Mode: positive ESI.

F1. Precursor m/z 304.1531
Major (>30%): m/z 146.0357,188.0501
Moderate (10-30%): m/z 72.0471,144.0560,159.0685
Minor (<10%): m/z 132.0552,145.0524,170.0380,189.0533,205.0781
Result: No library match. No formula scored well. Small ions: 132.0552 C7H6N3+. Retention time: 2.5 min.

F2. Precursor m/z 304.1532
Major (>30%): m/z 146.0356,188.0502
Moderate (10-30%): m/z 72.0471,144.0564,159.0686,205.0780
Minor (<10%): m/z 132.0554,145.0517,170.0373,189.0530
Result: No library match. No formula scored well. Small ions: 132.0554 C7H6N3+. Retention time: 2.5 min.

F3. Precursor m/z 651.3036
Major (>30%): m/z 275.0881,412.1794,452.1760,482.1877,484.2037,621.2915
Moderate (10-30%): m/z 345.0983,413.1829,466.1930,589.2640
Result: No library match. No formula scored well. Losses from the precursor: CH2O to 621.2915. Retention time: 3.8 min.

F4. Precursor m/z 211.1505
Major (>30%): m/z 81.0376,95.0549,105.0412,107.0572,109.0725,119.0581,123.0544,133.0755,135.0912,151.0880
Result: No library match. No formula scored well. Retention time: 3.1 min.

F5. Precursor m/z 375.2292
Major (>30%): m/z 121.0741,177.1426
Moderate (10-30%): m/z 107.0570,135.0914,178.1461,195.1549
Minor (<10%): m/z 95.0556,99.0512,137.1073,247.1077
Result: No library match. No formula scored well. Small ions: 137.1073 C8H13N2+, 135.0914 C8H11N2+. Retention time: 3.0 min.

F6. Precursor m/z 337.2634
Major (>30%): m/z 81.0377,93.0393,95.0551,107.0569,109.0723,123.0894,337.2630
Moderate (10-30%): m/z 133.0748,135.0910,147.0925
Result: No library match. No formula scored well. Small ions: 135.0910 C8H11N2+. Retention time: 5.0 min.

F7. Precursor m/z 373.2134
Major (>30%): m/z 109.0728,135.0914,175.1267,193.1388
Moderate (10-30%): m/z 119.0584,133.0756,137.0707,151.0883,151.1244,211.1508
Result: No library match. No formula scored well. Small ions: 135.0914 C8H11N2+, 133.0756 C8H9N2+. Retention time: 3.1 min.

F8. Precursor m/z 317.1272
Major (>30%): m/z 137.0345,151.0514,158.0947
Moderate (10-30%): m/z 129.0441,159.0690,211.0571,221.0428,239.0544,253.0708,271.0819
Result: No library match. No formula scored well. Small ions: 129.0441 C8H5N2+. Retention time: 3.0 min.

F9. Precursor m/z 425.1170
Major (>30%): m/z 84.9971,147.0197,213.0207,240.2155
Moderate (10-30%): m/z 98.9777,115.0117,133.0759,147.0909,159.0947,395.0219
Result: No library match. No formula scored well. Small ions: 147.0909 C9H11N2+, 133.0759 C8H9N2+. Retention time: 4.1 min.

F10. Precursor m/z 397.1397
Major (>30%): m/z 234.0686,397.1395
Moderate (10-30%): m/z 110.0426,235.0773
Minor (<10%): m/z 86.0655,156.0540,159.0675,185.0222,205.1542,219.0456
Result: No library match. No formula scored well. Retention time: 2.4 min.

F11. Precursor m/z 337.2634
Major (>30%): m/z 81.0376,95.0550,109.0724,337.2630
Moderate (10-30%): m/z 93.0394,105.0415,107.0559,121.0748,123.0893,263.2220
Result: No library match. No formula scored well. Retention time: 5.0 min.

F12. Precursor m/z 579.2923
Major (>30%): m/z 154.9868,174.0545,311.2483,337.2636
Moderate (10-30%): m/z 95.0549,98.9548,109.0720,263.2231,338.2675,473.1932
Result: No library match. No formula scored well. Retention time: 4.7 min.

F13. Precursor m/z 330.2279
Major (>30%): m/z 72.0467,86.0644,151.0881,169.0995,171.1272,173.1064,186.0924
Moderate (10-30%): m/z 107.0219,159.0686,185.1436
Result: Best ion formula, uncertain: C17H32NO5+. Some main peaks are unassigned, so the spectrum may be mixed. Retention time: 2.7 min.

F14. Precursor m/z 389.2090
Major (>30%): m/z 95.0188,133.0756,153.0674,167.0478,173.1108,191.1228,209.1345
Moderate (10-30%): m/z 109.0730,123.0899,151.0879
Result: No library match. No formula scored well. Small ions: 133.0756 C8H9N2+. Retention time: 2.4 min.

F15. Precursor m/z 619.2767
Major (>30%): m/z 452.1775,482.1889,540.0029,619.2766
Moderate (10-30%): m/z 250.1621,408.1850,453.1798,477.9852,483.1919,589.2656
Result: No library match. No formula scored well. Losses from the precursor: CH2O to 589.2656. Retention time: 3.4 min.

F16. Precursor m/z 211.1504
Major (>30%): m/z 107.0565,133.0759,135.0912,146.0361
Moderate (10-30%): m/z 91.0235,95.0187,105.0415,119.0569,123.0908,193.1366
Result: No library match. No formula scored well. Retention time: 3.3 min.

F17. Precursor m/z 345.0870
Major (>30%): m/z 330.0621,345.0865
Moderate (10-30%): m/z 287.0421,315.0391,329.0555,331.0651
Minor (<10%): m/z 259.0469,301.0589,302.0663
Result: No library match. Formula candidates: C12H17N4O6S+ (score 0.26, explains 64%). Retention time: 4.4 min.

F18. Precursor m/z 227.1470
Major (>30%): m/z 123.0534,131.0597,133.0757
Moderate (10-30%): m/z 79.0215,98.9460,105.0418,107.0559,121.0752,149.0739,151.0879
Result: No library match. No formula scored well. Retention time: 3.0 min.

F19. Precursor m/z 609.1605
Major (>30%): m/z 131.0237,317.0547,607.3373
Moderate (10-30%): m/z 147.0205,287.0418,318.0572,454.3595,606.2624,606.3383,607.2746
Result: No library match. No formula scored well. Retention time: 3.9 min.

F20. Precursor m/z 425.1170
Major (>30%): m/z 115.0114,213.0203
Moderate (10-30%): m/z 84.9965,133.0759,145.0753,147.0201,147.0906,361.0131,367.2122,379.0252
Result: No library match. No formula scored well. Small ions: 145.0753 C9H9N2+, 133.0759 C8H9N2+. Retention time: 4.2 min.

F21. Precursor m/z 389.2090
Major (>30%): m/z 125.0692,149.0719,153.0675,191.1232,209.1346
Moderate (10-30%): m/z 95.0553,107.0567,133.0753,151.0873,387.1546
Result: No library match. No formula scored well. Small ions: 133.0753 C8H9N2+. Retention time: 2.5 min.

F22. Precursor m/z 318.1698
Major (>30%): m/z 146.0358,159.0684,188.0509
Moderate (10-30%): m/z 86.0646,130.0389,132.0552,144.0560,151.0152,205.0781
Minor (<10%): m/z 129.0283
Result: Best ion formula, uncertain: C18H24NO4+. A better scan would help confirm this. Some main peaks are unassigned, so the spectrum may be mixed. Retention time: 2.9 min.

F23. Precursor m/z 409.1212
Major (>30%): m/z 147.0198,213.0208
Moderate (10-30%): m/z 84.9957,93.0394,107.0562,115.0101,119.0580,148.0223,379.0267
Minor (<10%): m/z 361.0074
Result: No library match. No formula scored well. Retention time: 4.5 min.

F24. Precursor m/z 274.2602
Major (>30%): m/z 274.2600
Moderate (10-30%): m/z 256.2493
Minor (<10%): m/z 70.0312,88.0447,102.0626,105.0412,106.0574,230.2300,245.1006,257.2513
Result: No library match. No formula scored well. Losses from the precursor: H2O to 256.2493. Retention time: 4.2 min.

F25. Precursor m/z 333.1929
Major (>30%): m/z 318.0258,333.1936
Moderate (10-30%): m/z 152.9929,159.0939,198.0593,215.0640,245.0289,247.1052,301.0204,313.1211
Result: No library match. No formula scored well. Retention time: 3.4 min.

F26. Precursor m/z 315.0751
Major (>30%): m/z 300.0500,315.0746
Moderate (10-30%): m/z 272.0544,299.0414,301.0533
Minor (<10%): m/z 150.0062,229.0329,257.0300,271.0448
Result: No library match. Formula candidates: C12H16N2O6P+ (score 0.21, explains 52%). Retention time: 4.4 min.

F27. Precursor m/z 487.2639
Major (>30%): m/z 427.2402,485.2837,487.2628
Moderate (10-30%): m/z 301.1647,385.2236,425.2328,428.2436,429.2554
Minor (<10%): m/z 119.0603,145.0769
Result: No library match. No formula scored well. Losses from the precursor: C2H4O2 to 427.2402. Small ions: 119.0603 C7H7N2+. Retention time: 4.0 min.

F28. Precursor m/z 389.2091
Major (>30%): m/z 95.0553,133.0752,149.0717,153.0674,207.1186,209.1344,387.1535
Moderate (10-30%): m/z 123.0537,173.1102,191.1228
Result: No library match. No formula scored well. Small ions: 133.0752 C8H9N2+. Retention time: 2.5 min.

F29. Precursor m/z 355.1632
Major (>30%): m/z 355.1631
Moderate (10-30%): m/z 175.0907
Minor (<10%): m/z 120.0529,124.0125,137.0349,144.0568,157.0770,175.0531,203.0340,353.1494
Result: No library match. No formula scored well. Retention time: 2.9 min.

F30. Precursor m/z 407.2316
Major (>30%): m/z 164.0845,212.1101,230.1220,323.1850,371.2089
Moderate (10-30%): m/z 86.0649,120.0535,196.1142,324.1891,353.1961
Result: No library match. No formula scored well. Losses from the precursor: 2 H2O to 371.2089. Retention time: 2.4 min.

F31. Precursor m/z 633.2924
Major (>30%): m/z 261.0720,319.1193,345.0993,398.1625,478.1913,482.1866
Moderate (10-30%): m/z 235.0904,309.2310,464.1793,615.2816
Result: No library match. No formula scored well. Losses from the precursor: H2O to 615.2816. Retention time: 4.2 min.

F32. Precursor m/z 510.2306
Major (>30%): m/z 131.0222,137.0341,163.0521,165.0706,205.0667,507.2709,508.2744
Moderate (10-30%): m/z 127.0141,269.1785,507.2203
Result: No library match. No formula scored well. Retention time: 3.4 min.

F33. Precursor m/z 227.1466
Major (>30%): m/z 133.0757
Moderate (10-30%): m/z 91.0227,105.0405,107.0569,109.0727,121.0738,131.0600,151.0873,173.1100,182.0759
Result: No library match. No formula scored well. Retention time: 2.9 min.

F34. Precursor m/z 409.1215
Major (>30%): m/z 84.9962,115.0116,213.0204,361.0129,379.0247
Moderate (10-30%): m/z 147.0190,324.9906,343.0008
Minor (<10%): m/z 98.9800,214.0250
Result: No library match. No formula scored well. Retention time: 4.5 min.

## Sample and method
Organism or sample type: Bolbitius titubans
MS platform: impact HD
Study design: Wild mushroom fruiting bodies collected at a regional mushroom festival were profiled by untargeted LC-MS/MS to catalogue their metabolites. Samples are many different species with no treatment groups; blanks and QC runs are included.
Run details: extract: methanol; material: mushroom fruiting body tissue; setting: wild collected, mushroom festival, rural
Title: Mount Pisgah Mushrooms 2019 Samples
Keywords: Mushrooms, Mount Pisgah
